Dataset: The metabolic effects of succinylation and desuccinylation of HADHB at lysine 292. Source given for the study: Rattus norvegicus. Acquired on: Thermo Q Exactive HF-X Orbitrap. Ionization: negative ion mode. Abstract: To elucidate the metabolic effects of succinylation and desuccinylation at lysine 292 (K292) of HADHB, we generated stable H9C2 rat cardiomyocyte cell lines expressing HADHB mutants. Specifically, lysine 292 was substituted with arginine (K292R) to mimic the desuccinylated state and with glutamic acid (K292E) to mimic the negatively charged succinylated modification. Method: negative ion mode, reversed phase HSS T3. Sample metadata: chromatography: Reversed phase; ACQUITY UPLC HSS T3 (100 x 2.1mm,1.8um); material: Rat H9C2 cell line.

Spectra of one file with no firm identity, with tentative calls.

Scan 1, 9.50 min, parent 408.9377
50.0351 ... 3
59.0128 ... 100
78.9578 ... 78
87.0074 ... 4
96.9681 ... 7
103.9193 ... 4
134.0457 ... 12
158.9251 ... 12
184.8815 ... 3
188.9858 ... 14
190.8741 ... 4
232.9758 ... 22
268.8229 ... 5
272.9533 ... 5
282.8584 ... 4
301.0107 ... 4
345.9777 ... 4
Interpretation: Likely inorganic or metal-containing ion.

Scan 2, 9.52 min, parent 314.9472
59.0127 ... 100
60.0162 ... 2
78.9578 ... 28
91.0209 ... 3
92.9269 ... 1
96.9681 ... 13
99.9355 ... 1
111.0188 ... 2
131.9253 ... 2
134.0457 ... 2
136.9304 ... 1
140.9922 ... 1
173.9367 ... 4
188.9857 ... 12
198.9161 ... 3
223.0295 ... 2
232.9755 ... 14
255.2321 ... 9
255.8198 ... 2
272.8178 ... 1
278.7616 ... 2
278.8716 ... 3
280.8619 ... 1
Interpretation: Tentative formulas, best first: C7H7O10S2- (score 0.11, explains 31%). Low-mass fragments fit 59.0127 C2H3O2-.

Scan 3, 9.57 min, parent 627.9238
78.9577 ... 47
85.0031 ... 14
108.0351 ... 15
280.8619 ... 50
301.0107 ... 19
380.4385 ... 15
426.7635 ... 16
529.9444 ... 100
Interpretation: Likely inorganic or metal-containing ion.

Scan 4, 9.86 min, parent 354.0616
59.0127 ... 48 C2H3O2-
60.0167 ... 11
74.0235 ... 17 C2H4NO2-
78.9576 ... 100
80.9639 ... 59 HO3S-
96.9681 ... 25
99.0555 ... 10 C4H7N2O-
108.9864 ... 10 C4HN2S-
128.0346 ... 36 C5H6NO3-
131.9367 ... 11
134.0457 ... 27 C4H8NO4-
143.0452 ... 64 C5H7N2O3-
143.0562 ... 9
153.0657 ... 10 C7H9N2O2-
179.0457 ... 18 C8H7N2O3-
181.0270 ... 12 C4H9N2O4S-
210.0875 ... 21 C9H12N3O3-
225.0164 ... 23 C5H9N2O6S-
255.2322 ... 13
301.0163 ... 23
354.0615 ... 21 precursor
Interpretation: Tentative composition C10H16N3O9S-.

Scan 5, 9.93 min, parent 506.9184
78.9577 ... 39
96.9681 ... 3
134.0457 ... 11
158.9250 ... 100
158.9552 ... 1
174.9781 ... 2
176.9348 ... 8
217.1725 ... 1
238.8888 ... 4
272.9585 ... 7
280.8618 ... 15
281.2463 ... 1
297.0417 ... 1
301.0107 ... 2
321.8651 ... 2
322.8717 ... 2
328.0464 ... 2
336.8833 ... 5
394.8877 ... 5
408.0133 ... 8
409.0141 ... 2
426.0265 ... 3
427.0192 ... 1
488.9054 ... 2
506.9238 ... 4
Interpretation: Likely inorganic or metal-containing ion.

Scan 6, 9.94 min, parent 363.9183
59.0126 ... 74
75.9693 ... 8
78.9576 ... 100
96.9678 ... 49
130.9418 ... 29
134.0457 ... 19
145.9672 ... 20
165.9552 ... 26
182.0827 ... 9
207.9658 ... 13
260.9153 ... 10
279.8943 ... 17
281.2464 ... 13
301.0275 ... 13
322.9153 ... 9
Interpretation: Likely inorganic or metal-containing ion.

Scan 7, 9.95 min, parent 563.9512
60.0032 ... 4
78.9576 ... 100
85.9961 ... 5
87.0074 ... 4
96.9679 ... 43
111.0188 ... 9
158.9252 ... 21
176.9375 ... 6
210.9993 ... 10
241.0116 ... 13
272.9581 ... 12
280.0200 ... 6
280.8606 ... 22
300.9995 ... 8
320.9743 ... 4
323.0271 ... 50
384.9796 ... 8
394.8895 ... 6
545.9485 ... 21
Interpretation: Likely inorganic or metal-containing ion.

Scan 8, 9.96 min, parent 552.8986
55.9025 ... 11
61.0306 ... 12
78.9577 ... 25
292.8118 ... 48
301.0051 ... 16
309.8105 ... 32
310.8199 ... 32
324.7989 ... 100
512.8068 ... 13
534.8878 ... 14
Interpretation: Likely inorganic or metal-containing ion.

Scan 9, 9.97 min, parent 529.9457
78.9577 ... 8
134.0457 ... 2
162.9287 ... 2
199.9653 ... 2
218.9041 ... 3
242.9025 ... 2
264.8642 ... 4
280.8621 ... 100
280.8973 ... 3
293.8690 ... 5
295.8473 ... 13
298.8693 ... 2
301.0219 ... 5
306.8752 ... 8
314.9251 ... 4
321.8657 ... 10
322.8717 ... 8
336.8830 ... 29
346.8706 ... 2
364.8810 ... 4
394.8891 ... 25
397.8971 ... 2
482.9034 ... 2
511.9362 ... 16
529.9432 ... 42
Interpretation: Likely inorganic or metal-containing ion.

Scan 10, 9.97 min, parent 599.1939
59.0127 ... 9 C2H3O2-
78.9577 ... 8
87.0074 ... 100 C3H3O3-
98.0597 ... 16 C5H8NO-
100.0386 ... 5
119.0331 ... 9 C4H7O4-
126.0547 ... 6 C6H8NO2-
152.9946 ... 6
170.0458 ... 27
216.7950 ... 5
217.2000 ... 4
283.2622 ... 6
290.0877 ... 11 C14H14N2O5-•
301.0163 ... 11
308.1024 ... 7
365.9759 ... 4 C6H8NO17-
412.1580 ... 4 C19H26NO9-
441.3622 ... 4
Interpretation: Tentatively alpha-Neu5Ac-(2->8)-Neu5Ac, CC(=O)NC1C(O)CC(OC(CO)C(O)C2OC(O)(C(=O)O)CC(O)C2NC(C)=O)(C(=O)O)OC1C(O)C(O)CO or a related isomer (C22H36N2O17, [M-H]-).
Candidates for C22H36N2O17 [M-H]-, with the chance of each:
- 30% alpha-Neu5Ac-(2->8)-Neu5Ac, CC(=O)NC1C(O)CC(OC(CO)C(O)C2OC(O)(C(=O)O)CC(O)C2NC(C)=O)(C(=O)O)OC1C(O)C(O)CO
- 19% alpha-NeuNAc-(2->9)-NeuNAc, CC(=O)NC1C(O)CC(O)(C(=O)O)OC1C(O)C(O)COC1(C(=O)O)CC(O)C(NC(C)=O)C(C(O)C(O)CO)O1
- 6% CC(=O)NC(C(O)CC(=O)C(=O)O)C(O)C(O)C(CO)OC1(C(=O)O)CC(O)C(NC(C)=O)C(C(O)C(O)CO)O1
- 45% something else

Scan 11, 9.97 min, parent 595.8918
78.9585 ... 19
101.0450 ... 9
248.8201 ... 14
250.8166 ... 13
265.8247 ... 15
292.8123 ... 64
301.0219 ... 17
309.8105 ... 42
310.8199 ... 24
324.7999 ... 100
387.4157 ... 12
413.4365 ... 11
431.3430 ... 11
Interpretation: Likely inorganic or metal-containing ion.

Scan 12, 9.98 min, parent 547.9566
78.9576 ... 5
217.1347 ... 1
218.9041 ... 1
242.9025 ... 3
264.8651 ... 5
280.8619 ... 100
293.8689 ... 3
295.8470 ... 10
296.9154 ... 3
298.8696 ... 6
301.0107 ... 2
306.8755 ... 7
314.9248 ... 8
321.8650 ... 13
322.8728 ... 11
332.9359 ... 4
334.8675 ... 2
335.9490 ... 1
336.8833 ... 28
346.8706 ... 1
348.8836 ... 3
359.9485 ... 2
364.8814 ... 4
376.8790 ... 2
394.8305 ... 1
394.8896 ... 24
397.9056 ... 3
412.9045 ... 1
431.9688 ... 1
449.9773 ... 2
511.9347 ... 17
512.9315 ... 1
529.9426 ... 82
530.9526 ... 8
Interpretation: Likely inorganic or metal-containing ion.

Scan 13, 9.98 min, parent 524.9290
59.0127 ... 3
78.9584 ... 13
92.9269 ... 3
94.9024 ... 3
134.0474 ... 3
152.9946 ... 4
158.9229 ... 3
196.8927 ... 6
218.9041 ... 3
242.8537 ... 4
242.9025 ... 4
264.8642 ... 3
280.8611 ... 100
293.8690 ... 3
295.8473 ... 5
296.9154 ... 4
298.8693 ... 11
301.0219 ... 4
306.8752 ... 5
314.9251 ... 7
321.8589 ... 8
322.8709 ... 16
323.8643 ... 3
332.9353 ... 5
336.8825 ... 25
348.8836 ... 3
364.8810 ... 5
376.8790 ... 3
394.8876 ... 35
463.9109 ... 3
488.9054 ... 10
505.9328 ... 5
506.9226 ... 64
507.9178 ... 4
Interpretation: Likely inorganic or metal-containing ion.

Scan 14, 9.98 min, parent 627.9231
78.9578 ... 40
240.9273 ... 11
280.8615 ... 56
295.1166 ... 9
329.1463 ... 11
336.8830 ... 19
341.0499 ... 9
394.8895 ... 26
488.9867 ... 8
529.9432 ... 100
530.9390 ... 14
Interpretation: Likely inorganic or metal-containing ion.

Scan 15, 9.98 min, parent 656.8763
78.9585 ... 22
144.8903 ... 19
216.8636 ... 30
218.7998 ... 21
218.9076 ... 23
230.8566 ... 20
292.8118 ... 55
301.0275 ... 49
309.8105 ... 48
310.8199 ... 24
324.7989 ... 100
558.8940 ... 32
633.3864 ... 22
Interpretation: Likely inorganic or metal-containing ion.

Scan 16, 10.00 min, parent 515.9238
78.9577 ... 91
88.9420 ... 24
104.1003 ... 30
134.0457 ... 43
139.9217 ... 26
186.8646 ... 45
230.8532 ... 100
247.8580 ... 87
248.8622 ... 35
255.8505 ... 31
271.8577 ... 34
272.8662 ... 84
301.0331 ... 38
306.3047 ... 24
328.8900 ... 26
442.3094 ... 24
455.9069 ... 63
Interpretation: Likely inorganic or metal-containing ion.
